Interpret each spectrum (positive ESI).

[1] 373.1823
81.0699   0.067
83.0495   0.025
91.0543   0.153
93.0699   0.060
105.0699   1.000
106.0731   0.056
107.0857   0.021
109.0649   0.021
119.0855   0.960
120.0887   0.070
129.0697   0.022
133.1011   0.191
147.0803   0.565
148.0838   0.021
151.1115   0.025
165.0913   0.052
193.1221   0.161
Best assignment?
Fragments with one fitting formula: 165.0913 C10H13O2+, 133.1011 C10H13+, 119.0855 C9H11+, 105.0699 C8H9+, 93.0699 C7H9+, 91.0543 C7H7+, 81.0699 C6H9+. Formula candidates: C22H29O3S+ (90% of fragment height); C13H29N2O10+ (100% of fragment height); C16H30NaO8+ (90% of fragment height). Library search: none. tR 4.9 min.

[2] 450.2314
55.0547   0.021
91.0542   0.261 "C7H7+"
105.0698   0.485 "C8H9+"
133.1011   1.000 "C10H13+"
134.1043   0.030
373.1863   0.026
Which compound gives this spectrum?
Best ion formula, uncertain: C20H36NO10+. This ion alone may not settle the call. tR 4.8 min.

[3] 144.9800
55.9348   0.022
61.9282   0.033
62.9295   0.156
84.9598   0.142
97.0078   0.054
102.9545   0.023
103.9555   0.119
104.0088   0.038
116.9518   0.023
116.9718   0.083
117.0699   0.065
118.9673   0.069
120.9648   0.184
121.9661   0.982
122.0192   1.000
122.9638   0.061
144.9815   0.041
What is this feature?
Reads as inorganic or metal-containing ion. tR 4.9 min.

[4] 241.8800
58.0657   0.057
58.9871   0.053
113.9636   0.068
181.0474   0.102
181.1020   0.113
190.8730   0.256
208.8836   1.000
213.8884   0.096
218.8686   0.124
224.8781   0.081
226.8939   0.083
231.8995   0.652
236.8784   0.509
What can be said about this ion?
Reads as inorganic or metal-containing ion. tR 4.9 min.

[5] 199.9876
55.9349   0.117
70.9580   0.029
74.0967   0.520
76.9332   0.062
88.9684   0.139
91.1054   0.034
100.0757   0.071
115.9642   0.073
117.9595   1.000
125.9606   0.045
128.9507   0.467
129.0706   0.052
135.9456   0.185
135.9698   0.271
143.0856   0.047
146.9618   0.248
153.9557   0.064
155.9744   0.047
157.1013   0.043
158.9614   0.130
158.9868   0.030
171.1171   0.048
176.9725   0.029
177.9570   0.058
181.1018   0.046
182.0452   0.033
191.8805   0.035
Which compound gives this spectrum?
Reads as inorganic or metal-containing ion. tR 4.8 min.

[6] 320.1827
60.8918   0.023
65.9364   0.021
69.0703   0.133 "C5H9+"
84.0809   0.030 "C5H10N+"
109.9556   0.027
115.0753   0.192 "C6H11O2+"
129.1022   0.042
130.0857   0.037 "C6H12NO2+"
145.0992   0.039
147.1133   0.047
255.8802   0.038
320.1827   1.000 "C16H27NNaO4+ (precursor)"
Best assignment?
Best ion formula, uncertain: C16H27NNaO4+. tR 4.8 min.
Structure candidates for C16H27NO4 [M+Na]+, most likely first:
  3-oxo-C12 homoserine lactone, CCCCCCCCCC(=O)CC(=O)NC1CCOC1=O, p=13%
  other, p=87%

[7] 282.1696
79.0544   0.156 "C6H7+"
84.0809   0.085 "C5H10N+"
92.0493   0.045 "C6H6N+"
93.0698   0.077 "C7H9+"
106.0651   0.137 "C7H8N+"
107.0855   0.043 "C8H11+"
117.0700   0.024
120.0807   0.049 "C8H10N+"
121.1012   0.020
132.0802   0.022
133.0887   0.098
134.0965   0.030
135.1167   0.071 "C10H15+"
145.1012   0.088 "C11H13+"
147.1042   0.030
162.1277   1.000 "C11H16N+"
163.1311   0.049
180.1377   0.023
231.9004   0.021
Which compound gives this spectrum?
C15H24NO4+; most likely C15H23NO4 as [M+H]+. No structure assigned. Likely class: Carboxylic acids and derivatives. tR 4.8 min.

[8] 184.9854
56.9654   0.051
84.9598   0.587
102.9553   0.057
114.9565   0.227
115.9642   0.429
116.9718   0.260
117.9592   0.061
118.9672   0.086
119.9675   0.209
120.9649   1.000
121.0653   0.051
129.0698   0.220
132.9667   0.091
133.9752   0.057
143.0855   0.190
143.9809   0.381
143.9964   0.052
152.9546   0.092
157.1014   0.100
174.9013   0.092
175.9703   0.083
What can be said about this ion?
Reads as inorganic or metal-containing ion. tR 4.8 min.

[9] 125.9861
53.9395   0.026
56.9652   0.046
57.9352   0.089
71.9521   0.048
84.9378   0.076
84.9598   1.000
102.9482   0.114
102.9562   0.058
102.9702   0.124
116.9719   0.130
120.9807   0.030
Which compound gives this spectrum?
Reads as inorganic or metal-containing ion. tR 5.0 min.

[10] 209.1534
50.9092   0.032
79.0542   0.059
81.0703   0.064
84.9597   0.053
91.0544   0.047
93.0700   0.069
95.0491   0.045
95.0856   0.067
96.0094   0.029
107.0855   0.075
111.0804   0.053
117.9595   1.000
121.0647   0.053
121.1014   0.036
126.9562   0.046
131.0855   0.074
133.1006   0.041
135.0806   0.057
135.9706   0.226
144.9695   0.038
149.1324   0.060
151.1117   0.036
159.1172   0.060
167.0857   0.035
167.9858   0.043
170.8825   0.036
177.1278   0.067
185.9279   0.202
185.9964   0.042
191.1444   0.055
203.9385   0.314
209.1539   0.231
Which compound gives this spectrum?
Composition C13H21O2+; not identified further. Some main peaks are unassigned, so the spectrum may be mixed. tR 4.9 min.

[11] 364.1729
79.0545   0.007
84.0810   0.009
93.0698   0.018 "C7H9+"
106.0650   0.042 "C7H8N+"
121.0648   0.017 "C8H9O+"
133.0886   0.011
135.1169   0.012
145.1012   0.019 "C11H13+"
162.1278   0.354 "C11H16N+"
163.1307   0.019
244.1307   0.038 "C13H19NNaO2+"
282.1698   0.008
304.1514   0.334 "C15H23NNaO4+ (loss of C2H4O2)"
305.1577   0.014
364.1733   1.000 "C17H27NNaO6+ (precursor)"
What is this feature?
Best ion formula, uncertain: C17H27NNaO6+. tR 4.8 min.

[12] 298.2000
56.9653   0.021
69.0702   0.025
81.0700   0.027
109.0652   0.022
109.1011   0.116 "C8H13+"
119.0858   0.084 "C9H11+"
121.1013   0.026
136.1121   0.266 "C9H14N+"
137.0962   0.126 "C9H13O+"
147.0804   0.088 "C10H11O+"
154.1229   0.095 "C9H16NO+"
164.1073   0.098 "C10H14NO+"
165.0909   0.262 "C10H13O2+"
178.1230   0.094 "C11H16NO+"
182.1177   0.344 "C10H16NO2+"
183.1021   0.099 "C10H15O3+"
183.1181   0.027
196.1323   0.025
206.1174   0.048
224.1283   0.111 "C12H18NO3+ (loss of C4H10O)"
233.8998   0.040
238.1805   0.314 "C14H24NO2+ (loss of C2H4O2)"
256.1906   1.000 "C14H26NO3+ (loss of C2H2O)"
257.1942   0.032
260.7054   0.022
265.9042   0.029
280.1903   0.082 "C16H26NO3+ (loss of H2O)"
281.1902   0.031
298.2019   0.240 "C16H28NO4+ (precursor)"
Best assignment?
Best ion formula, uncertain: C16H28NO4+. tR 4.8 min.

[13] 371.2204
81.0701   0.672 "C6H9+"
91.0546   0.837 "C7H7+"
93.0700   0.607 "C7H9+"
95.0493   0.620 "C6H7O+"
95.0854   0.651 "C7H11+"
105.0695   0.587 "C8H9+"
107.0855   0.537 "C8H11+"
109.0650   0.832 "C7H9O+"
117.0707   0.641 "C9H9+"
129.0699   0.747 "C10H9+"
131.0858   0.855 "C10H11+"
133.1013   0.416 "C10H13+"
147.0807   0.736 "C10H11O+"
157.1003   0.501 "C12H13+"
171.0817   0.751
173.0954   0.576 "C12H13O+"
280.8115   1.000
339.1938   0.587 "C20H28NaO3+ (loss of CH4O)"
353.2139   0.545
Best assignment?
Best ion formula, uncertain: C21H32NaO4+. This ion alone may not settle the call. tR 4.9 min.

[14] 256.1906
63.9069   0.052
84.9597   0.070
93.0699   0.048 "C7H9+"
95.0854   0.072 "C7H11+"
96.0444   0.087 "C5H6NO+"
109.1011   0.408 "C8H13+"
119.0857   0.065 "C9H11+"
136.1118   0.642 "C9H14N+"
137.0961   0.258 "C9H13O+"
154.1217   0.057 "C9H16NO+"
155.0748   0.060
158.9283   0.068
165.0912   0.316
173.0957   0.056
182.1178   0.126 "C10H16NO2+ (loss of C4H10O)"
189.0334   0.076
195.1382   0.327 "C12H19O2+ (loss of C2H7NO)"
196.1410   0.191
232.9277   0.120
233.8998   0.259
233.9394   0.065
238.1805   0.647 "C14H24NO2+ (loss of H2O)"
256.1904   1.000 "C14H26NO3+ (precursor)"
What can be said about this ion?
C14H26NO3+; most likely C14H25NO3 as [M+H]+. No structure assigned. tR 4.8 min.
Structure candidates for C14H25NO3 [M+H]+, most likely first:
  CC(C)(C)NC(=O)C1CCC(C)(C(=O)O)C1(C)C, p=11%
  other, p=89%

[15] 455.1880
55.0548   0.045 "C4H7+"
57.0341   0.043 "C3H5O+"
73.0597   0.031
91.0542   0.231 "C7H7+"
105.0699   0.608 "C8H9+"
119.0854   0.043 "C9H11+"
133.1012   1.000 "C10H13+"
144.0815   0.035
165.0910   0.045 "C10H13O2+"
253.1470   0.041
263.0662   0.033
275.1287   0.040
335.1472   0.077 "C16H24NaO6+"
395.1672   0.601 "C18H28NaO8+ (loss of C2H4O2)"
396.1668   0.054
455.1891   0.836 "C20H32NaO10+ (precursor)"
What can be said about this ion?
C20H32NaO10+; most likely C20H32O10 as [M+Na]+. No structure assigned. tR 4.9 min.

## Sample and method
Sample origin: Mus musculus
Mass spectrometer: Q Exactive
Study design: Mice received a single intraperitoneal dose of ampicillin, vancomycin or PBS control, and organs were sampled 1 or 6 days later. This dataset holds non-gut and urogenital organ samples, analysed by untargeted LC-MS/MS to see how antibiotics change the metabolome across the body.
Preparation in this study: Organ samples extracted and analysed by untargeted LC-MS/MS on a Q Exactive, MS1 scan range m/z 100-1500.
Sex: female
Material: brain
Study: ABX 3D Mouse Plates 22-28
Accession: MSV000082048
